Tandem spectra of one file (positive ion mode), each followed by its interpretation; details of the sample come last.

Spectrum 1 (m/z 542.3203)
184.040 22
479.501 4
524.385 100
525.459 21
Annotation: Composition C28H49NO7P+; not identified further. A better scan would help confirm this. Much of the strong signal is not assigned to this ion. Retention 658 s.

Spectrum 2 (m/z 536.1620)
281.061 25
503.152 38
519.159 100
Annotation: Likely siloxane background ion. A better scan would help confirm this. Retention 661 s.

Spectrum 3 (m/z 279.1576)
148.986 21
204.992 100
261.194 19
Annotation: Composition C16H23O4+; not identified further. A better scan would help confirm this. Much of the strong signal is not assigned to this ion. Retention 665 s.

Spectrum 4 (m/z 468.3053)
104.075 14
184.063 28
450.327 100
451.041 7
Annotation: Composition C22H47NO7P+; not identified further. A better scan would help confirm this. Much of the strong signal is not assigned to this ion. Retention 680 s.

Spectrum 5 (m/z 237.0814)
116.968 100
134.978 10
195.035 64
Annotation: Probably not a sample metabolite as such: calcium adduct ion, CaC8H21O3S+. Retention 682 s.

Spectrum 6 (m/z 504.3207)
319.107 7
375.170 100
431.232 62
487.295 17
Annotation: Assigned ions: 431.232 C25H36O4P+, 375.170 C21H28O4P+. Tentative composition C29H47NO4P+. Retention 696 s.
Possible structures for C29H43O4P [M+NH4]+ (probability): CC(C)(C)c1cc2c(c(C(C)(C)C)c1)OP(=O)(O)Oc1c(cc(C(C)(C)C)cc1C(C)(C)C)C2 (46%); other (54%)

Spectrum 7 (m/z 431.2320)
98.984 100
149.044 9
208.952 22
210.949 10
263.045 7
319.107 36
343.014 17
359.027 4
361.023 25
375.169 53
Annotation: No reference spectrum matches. No confident formula. Neutral losses: C4H8 to 375.169. Small ions: 149.044 C5H9O5+. Retention 702 s.

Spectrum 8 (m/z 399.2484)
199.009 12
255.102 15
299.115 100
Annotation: Composition C18H40O7P+; not identified further. A better scan would help confirm this. Much of the strong signal is not assigned to this ion. Retention 706 s.

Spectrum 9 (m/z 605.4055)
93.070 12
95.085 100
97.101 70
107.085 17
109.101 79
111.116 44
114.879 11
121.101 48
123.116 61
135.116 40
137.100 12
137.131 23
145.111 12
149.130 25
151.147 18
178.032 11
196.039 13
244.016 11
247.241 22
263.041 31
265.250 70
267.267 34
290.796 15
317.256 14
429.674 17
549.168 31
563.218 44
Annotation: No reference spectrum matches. No confident formula. Small ions: 123.116 C9H15+, 121.101 C9H13+, 109.101 C8H13+, 97.101 C7H13+, 95.085 C7H11+. Retention 716 s.

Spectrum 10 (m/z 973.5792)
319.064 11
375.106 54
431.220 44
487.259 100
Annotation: Tentative composition C58H87O8P2+. This ion alone may not settle the call. Retention 719 s.

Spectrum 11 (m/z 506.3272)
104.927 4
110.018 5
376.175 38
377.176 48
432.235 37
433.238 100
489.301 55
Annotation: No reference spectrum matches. Ranked ion formulas (unconfirmed): C29H48NO4S+ (score 0.21, explains 58%). Neutral losses: NH3 to 489.301. Retention 719 s.

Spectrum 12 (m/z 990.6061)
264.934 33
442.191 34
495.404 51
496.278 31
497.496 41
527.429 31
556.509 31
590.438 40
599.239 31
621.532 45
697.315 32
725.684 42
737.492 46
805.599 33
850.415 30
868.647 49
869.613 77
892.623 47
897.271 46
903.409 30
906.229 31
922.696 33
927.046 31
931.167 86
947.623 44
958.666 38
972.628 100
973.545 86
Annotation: Tentative composition C58H90NO8P2+. This ion alone may not settle the call. Retention 734 s.

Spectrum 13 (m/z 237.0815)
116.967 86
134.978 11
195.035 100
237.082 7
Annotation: Probably not a sample metabolite as such: calcium adduct ion, CaC8H21O3S+. Retention 748 s.

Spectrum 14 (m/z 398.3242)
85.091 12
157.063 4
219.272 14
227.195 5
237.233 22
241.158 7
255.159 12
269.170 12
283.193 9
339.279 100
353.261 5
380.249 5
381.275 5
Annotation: Composition C23H44NO4+; not identified further. A better scan would help confirm this. Retention 753 s.

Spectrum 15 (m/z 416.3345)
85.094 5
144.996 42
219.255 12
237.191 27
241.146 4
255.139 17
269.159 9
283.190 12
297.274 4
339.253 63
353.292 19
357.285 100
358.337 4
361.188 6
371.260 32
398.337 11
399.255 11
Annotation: Tentative composition C23H46NO5+. A better scan would help confirm this. Retention 758 s.

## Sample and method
Source: Mus musculus
MS platform: LTQ Orbitrap Velos Pro
Run details: method: lipidomics LC-MS/MS positive mode, LTQ Orbitrap Velos Pro; material: lung; time: 7 days
Title: Mouse lung lipidomics response to a wild type infectious clone of H7N9 Influenza virus and mutants
